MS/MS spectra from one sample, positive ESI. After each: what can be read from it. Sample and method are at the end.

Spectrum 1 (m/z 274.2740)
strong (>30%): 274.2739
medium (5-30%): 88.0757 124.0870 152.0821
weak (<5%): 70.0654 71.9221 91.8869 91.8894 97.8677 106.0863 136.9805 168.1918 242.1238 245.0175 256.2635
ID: The ion is C16H36NO2+. RT = 8.2 min

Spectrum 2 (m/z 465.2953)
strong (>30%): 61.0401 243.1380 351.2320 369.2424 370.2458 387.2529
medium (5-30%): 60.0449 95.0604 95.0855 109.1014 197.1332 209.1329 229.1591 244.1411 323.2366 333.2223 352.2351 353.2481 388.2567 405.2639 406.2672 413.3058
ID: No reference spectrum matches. Candidate ion formulas, none certain: C25H41N2O6+ (97% of fragment height). Low-mass fragments fit 109.1014 C8H13+, 95.0855 C7H11+, 95.0604 C5H7N2+, 60.0449 C2H6NO+. RT = 4.1 min

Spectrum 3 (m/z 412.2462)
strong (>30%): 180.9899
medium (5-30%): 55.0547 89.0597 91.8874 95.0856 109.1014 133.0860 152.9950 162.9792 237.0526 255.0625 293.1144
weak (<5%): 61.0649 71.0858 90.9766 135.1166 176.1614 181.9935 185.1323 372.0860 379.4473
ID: Likely formula C18H35O7P ([M+NH4]+, ion C18H39NO7P+). Estimated probability 0.77. RT = 4.8 min.
Peak assignments: 55.0547 C4H7+; 71.0858 C5H11+; 89.0597 C4H9O2+; 95.0856 C7H11+; 109.1014 C8H13+; 133.0860 C6H13O3+; 152.9950 C3H6O5P+; 162.9792 C4H4O5P+; 180.9899 C4H6O6P+; 185.1323 C14H17+; 255.0625 C8H16O7P+

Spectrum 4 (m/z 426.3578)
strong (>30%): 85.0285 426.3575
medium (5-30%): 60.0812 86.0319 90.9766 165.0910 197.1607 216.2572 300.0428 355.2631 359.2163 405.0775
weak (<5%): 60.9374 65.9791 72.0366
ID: The ion is C25H48NO4+. Likely class: Fatty Acyls. This scan alone may not settle the call. Estimated probability 0.98. RT = 5.5 min.
Peak assignments: 60.0812 C3H10N+; 85.0285 C4H5O2+; 165.0910 C10H13O2+; 426.3575 precursor

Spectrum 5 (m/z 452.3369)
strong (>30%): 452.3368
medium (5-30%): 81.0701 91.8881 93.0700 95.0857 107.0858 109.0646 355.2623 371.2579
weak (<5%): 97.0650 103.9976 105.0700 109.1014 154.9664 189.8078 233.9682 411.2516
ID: Tentative composition C26H46NO5+. Estimated probability 0.77. RT = 4.3 min.
Peak assignments: 81.0701 C6H9+; 93.0700 C7H9+; 95.0857 C7H11+; 97.0650 C6H9O+; 103.9976 C2H2NO4+; 105.0700 C8H9+; 107.0858 C8H11+; 109.0646 C7H9O+; 109.1014 C8H13+; 355.2623 C24H35O2+; 371.2579 C24H35O3+; 452.3368 precursor

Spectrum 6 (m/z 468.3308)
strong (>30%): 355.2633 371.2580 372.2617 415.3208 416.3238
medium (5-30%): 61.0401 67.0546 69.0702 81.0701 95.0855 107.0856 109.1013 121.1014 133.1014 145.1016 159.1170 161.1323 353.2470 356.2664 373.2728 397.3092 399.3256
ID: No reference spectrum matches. No formula scored well. Low-mass fragments fit 161.1323 C12H17+, 159.1170 C12H15+, 145.1016 C11H13+, 133.1014 C10H13+, 121.1014 C9H13+, 109.1013 C8H13+, 107.0856 C8H11+, 95.0855 C7H11+, 81.0701 C6H9+, 69.0702 C5H9+, 67.0546 C5H7+. RT = 4.3 min

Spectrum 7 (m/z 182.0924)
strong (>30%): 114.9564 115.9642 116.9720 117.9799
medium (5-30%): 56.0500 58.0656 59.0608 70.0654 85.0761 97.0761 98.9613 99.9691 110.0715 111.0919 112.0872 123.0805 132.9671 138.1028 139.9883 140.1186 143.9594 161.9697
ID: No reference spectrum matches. No formula scored well. Mass differences fit CO2 to 138.1028. Low-mass fragments fit 138.1028 C7H12N3+, 123.0805 C8H11O+, 112.0872 C5H10N3+, 111.0919 C6H11N2+, 110.0715 C5H8N3+, 97.0761 C5H9N2+, 85.0761 C4H9N2+, 70.0654 C4H8N+, 59.0608 C2H7N2+, 58.0656 C3H8N+, 56.0500 C3H6N+. RT = 7.5 min

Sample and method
Species: Homo sapiens
Instrument: Q Exactive
Study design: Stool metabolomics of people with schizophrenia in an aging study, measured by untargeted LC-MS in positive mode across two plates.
Clinical group: schizophrenia
Material: stool
Method: positive mode, Q Exactive
Project: Schizophrenia and aging study
